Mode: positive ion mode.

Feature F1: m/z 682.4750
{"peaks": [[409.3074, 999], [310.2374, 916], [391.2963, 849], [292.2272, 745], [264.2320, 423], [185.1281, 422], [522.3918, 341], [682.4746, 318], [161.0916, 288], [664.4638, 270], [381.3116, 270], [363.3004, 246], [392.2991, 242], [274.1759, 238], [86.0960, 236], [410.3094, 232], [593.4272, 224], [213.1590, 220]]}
Mass differences fit H2O to 664.4638. Likely formula C35H63N5O8 ([M+H]+, ion C35H64N5O8+). Class: Peptidomimetics. (p = 0.99). tR 279 s.

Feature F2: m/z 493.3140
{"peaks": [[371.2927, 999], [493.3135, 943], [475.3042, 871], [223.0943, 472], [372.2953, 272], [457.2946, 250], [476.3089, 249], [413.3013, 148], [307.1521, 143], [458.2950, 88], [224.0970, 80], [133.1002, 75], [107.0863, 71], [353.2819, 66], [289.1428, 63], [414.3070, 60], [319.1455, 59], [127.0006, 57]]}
By mass alone: 133.1002 C10H13+. No confident formula. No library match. tR 281 s.

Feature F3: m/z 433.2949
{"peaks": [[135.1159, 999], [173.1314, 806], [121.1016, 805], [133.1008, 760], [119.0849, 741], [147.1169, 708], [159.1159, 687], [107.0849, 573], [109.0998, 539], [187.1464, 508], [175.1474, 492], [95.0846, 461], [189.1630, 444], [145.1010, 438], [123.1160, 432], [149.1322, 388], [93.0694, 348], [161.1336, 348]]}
Tentative composition C26H41O5+. (p = 0.65). tR 285 s.

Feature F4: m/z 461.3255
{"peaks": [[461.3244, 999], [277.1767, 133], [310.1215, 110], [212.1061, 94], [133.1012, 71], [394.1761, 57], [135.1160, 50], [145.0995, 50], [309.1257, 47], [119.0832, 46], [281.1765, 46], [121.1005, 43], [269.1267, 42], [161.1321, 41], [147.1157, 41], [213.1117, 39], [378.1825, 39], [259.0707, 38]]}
Tentative composition C28H45O5+. tR 290 s.

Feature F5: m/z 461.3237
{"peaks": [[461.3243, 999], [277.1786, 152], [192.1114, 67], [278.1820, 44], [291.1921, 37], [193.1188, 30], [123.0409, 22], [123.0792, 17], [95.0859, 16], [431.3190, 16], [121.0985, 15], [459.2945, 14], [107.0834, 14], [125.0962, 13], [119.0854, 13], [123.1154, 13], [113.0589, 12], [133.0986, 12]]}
Tentative composition C26H46NaO5+. (p = 0.59). tR 292 s.

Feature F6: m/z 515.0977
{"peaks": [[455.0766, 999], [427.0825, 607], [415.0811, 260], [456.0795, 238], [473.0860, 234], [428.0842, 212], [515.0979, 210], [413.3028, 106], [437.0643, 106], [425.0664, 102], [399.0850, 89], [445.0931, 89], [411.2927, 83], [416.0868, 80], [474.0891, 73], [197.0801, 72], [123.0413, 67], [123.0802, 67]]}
Mass differences fit C2H2O to 473.0860, C2H4O2 to 455.0766. Likely formula C28H18O10 ([M+H]+, ion C28H19O10+). (p = 0.86). tR 294 s.
Candidates for C28H18O10 [M+H]+, with the chance of each: 0.06 CC(=O)OC1C2C(=O)c3c(C)cc(O)c4c3C1(COC4=O)C1=C2c2c(C)cc(O)c3c(=O)occ(c23)C1=O (in silico) | 0.05 CC(=O)OC1C2C(=O)c3c(C)cc(O)c4c3C1(COC4=O)c1c2c2c(C)cc(=O)c3coc(O)c(c1=O)c23 (in silico) | 0.89 none of these

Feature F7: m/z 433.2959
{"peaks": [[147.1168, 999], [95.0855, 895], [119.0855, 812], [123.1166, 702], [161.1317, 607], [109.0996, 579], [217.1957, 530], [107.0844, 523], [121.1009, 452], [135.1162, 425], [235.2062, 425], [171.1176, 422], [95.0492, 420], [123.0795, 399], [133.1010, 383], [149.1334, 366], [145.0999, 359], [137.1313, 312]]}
By mass alone: 161.1317 C12H17+, 147.1168 C11H15+, 135.1162 C10H15+, 123.1166 C9H15+, 121.1009 C9H13+, 119.0855 C9H11+, 95.0855 C7H11+, 95.0492 C6H7O+. No confident formula. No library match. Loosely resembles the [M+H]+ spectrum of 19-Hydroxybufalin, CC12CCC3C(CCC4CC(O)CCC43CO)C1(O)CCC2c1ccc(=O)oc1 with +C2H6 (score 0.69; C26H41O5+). tR 295 s.

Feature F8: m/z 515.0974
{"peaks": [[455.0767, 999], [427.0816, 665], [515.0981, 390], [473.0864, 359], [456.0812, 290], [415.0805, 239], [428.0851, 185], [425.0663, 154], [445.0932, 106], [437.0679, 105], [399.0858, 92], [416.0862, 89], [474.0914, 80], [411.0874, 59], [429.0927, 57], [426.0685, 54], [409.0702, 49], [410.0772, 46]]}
Mass differences fit C2H2O to 473.0864. Likely formula C28H18O10 ([M+H]+, ion C28H19O10+). (p = 0.88). tR 299 s.
Candidates for C28H18O10 [M+H]+, with the chance of each: 0.06 CC(=O)OC1C2C(=O)c3c(C)cc(O)c4c3C1(COC4=O)C1=C2c2c(C)cc(O)c3c(=O)occ(c23)C1=O (in silico) | 0.05 CC(=O)OC1C2C(=O)c3c(C)cc(O)c4c3C1(COC4=O)c1c2c2c(C)cc(=O)c3coc(O)c(c1=O)c23 (in silico) | 0.89 none of these

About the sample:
Source: Acrophialophora levis
Acquired on: impact HD
Preparation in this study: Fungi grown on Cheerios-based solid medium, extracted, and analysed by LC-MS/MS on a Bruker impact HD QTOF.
Material: fungal culture extract
Medium: Cheerios-based medium
Project: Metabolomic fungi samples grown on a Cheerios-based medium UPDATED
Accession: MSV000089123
